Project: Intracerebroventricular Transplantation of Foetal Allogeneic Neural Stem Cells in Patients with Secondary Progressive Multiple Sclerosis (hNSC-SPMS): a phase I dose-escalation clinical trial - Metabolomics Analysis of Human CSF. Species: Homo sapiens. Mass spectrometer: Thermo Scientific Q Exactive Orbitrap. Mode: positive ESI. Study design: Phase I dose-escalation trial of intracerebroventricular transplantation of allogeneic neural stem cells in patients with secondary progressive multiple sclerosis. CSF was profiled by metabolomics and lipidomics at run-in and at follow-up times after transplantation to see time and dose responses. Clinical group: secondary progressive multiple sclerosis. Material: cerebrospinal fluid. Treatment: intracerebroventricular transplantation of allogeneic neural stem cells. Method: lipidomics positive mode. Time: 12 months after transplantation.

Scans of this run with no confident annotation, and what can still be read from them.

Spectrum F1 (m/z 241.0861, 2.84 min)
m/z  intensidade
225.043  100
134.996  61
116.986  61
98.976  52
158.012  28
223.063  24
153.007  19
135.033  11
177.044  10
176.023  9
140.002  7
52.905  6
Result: Reads as calcium adduct ion (CaC9H17N2O3+). The spectrum may be mixed.

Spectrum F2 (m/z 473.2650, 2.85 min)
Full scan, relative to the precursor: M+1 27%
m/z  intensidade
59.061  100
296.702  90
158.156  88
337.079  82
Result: Best ion formula, uncertain: C26H37N2O6+. Much of the strong signal is not assigned to this ion.

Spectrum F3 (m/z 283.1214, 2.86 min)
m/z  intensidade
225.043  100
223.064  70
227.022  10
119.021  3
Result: Likely siloxane background ion.
